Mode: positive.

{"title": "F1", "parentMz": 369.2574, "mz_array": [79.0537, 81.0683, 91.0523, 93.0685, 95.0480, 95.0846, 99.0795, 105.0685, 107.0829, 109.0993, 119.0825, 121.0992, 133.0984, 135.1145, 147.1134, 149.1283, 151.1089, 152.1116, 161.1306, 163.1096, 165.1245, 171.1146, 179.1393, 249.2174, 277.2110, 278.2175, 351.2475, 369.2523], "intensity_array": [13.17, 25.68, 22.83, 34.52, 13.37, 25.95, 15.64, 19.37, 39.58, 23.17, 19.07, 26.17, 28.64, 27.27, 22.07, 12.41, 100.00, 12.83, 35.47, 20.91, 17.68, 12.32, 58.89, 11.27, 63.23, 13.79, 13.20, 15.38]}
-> Precursor loses H2O to 351.2475. Retention 378 s.

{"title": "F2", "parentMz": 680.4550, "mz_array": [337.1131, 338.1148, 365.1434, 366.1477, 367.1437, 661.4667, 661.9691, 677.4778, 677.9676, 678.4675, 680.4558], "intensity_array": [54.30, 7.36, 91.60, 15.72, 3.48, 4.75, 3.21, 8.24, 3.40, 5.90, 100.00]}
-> Ranked ion formulas (unconfirmed): C41H62NO7+ 0.14. Retention 552 s.

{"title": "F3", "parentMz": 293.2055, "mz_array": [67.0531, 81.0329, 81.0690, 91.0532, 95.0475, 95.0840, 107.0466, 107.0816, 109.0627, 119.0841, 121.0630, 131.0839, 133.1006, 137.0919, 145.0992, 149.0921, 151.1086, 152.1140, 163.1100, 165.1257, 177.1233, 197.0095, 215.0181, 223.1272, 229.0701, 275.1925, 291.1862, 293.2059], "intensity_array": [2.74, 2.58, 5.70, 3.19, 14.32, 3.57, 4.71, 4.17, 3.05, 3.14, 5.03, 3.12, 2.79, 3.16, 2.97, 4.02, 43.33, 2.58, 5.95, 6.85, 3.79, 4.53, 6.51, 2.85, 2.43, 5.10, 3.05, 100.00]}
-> Ion formula probably C16H30NaO3+. This scan alone may not settle the call. (p = 0.58). Retention 372 s.
Assigned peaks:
- 107.0466 = C5H8NaO+ (loss of C11H22O2)
- 109.0627 = C5H10NaO+ (loss of C11H20O2)
- 121.0630 = C6H10NaO+ (loss of C10H20O2)
- 149.0921 = C8H14NaO+ (loss of C8H16O2)
- 151.1086 = C8H16NaO+ (loss of C8H14O2)
- 163.1100 = C9H16NaO+ (loss of C7H14O2)
- 165.1257 = C9H18NaO+ (loss of C7H12O2)
- 177.1233 = C10H18NaO+ (loss of C6H12O2)
- 293.2059 = C16H30NaO3+ (precursor)

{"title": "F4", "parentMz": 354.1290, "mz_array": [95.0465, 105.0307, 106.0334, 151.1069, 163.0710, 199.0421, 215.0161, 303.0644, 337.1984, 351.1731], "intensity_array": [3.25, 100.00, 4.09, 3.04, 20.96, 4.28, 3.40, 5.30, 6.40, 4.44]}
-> Ranked ion formulas (unconfirmed): C16H21FN3O3S+ 0.21. Retention 409 s.

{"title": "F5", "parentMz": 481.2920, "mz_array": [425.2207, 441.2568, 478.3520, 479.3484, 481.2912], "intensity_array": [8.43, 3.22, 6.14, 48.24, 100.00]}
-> Ion formula probably C32H37N2O2+. This scan alone may not settle the call. Retention 491 s.

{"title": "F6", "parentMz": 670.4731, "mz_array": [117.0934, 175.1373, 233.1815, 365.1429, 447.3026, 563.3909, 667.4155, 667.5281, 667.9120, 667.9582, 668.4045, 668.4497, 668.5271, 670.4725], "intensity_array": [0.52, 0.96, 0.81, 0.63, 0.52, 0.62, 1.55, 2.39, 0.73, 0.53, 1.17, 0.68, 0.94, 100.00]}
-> Ion formula probably C35H70NNaO7P+. This ion alone may not settle the call. Retention 524 s.

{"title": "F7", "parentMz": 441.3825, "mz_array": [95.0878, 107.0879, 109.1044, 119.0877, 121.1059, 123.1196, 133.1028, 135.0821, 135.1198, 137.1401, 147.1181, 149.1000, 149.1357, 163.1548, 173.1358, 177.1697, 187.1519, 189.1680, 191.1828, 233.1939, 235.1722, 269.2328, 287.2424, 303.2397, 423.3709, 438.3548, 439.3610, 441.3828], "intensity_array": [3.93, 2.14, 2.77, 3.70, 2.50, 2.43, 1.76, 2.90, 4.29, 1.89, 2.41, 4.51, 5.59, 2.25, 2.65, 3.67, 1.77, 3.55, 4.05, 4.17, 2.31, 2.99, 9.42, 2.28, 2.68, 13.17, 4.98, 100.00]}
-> Precursor loses H2O to 423.3709. Low-mass fragments fit 163.1548 C6H19N4O+. Retention 535 s.

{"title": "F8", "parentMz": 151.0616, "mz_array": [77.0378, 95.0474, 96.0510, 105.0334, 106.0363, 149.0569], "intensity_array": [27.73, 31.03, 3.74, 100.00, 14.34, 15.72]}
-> C6H7N4O+; most likely C6H6N4O as [M+H]+. No structure assigned. This scan alone may not settle the call. (p = 0.83). Retention 362 s.

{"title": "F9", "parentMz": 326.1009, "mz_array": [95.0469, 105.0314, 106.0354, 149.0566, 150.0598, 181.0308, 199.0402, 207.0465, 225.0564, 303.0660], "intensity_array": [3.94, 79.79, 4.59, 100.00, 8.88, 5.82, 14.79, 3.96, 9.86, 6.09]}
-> Unassigned. Retention 357 s.

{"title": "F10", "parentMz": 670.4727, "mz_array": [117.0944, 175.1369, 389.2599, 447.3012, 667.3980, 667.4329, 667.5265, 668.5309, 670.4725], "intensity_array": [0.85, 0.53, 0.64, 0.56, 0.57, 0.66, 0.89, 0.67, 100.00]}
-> Ion formula probably C35H70NNaO7P+. This ion alone may not settle the call. Retention 525 s.

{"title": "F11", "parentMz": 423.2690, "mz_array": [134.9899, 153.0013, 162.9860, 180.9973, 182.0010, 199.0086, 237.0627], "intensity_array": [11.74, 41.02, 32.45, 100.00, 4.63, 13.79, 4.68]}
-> Ranked ion formulas (unconfirmed): C23H39N2O3S+ 0.21. Retention 445 s.

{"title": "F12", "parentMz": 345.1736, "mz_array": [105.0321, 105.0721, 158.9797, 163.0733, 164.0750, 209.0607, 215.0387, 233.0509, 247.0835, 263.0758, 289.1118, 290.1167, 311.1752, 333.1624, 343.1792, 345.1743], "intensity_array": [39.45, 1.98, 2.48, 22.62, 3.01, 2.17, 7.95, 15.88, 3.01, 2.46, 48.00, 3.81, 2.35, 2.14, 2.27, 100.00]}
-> Ion formula probably C20H25O5+. The call may need more than this one scan. Retention 385 s.

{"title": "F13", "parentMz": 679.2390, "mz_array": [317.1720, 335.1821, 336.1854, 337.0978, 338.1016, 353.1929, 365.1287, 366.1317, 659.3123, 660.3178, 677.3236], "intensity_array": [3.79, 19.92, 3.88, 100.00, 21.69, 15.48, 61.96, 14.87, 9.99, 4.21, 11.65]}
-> Ranked ion formulas (unconfirmed): C36H39O13+ 0.20. Retention 394 s.

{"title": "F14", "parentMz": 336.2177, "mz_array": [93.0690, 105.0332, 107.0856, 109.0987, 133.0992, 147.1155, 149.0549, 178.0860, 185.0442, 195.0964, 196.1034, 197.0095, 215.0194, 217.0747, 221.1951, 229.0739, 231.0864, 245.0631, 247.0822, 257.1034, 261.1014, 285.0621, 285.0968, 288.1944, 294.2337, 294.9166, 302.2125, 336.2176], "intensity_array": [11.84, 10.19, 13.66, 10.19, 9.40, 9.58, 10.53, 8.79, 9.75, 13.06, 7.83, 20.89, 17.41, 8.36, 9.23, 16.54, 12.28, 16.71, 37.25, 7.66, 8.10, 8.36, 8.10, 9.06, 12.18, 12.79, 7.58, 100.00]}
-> Ion formula probably C19H30NO4+. The call may need more than this one scan. Retention 341 s.

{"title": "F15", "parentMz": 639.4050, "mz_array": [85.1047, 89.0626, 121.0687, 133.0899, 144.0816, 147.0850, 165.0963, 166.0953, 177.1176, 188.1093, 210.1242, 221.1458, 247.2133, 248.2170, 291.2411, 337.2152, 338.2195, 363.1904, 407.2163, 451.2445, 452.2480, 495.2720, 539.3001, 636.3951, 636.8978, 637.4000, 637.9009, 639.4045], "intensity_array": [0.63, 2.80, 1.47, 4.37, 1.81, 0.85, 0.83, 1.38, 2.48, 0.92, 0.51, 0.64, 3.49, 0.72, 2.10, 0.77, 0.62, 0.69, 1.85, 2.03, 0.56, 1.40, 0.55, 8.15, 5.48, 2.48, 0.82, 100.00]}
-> Ion formula probably C33H60NaO10+. This ion alone may not settle the call. Retention 416 s.

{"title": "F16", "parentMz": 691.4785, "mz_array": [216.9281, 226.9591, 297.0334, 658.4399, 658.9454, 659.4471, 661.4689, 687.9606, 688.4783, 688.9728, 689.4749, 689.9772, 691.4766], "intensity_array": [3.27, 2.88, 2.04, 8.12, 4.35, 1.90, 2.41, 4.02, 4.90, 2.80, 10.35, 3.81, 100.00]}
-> Precursor loses CH2O to 661.4689, CH4O to 659.4471. Retention 557 s.

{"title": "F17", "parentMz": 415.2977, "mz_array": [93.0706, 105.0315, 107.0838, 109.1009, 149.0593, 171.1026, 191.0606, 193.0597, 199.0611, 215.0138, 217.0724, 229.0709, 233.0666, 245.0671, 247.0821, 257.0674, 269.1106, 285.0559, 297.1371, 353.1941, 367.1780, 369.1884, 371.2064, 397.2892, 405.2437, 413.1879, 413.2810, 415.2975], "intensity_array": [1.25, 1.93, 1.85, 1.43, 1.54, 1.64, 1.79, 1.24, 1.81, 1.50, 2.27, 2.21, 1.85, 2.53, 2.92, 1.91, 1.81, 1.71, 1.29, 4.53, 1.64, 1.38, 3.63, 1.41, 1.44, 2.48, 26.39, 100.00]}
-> Ranked ion formulas (unconfirmed): C25H39N2O3+ 0.25. Retention 338 s.

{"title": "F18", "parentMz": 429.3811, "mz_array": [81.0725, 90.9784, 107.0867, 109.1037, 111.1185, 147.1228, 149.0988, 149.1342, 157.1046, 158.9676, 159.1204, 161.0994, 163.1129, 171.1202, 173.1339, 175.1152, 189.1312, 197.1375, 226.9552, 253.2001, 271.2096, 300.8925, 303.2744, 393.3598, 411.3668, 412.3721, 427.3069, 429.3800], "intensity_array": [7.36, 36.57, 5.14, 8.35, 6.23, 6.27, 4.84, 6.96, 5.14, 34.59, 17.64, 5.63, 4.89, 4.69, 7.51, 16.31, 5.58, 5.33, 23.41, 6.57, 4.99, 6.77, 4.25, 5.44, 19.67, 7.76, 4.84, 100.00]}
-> Precursor loses 2 H2O to 393.3598. Low-mass fragments fit 149.1342 C11H17+, 111.1185 C8H15+, 107.0867 C8H11+. Retention 565 s.

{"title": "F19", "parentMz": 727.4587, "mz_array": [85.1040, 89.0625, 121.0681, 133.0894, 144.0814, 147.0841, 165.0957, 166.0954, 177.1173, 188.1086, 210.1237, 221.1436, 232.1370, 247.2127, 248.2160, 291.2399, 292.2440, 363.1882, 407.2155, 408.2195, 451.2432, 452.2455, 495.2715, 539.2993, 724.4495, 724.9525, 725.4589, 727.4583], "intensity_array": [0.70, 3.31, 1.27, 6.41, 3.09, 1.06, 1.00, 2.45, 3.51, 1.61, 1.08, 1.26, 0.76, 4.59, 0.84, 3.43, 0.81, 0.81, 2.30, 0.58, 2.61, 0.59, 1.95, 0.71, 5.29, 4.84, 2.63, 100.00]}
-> Ion formula probably C37H68NaO12+. This ion alone may not settle the call. Retention 414 s.

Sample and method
Organism or sample type: Homo sapiens
MS platform: impact
Clinical group: type 1 diabetes
Material: feces
Method: C18 reverse phase, positive ESI, Bruker Maxis Impact
Extract: methanol-water (1:1)
Project: SEED Grants - - Fecal
Accession: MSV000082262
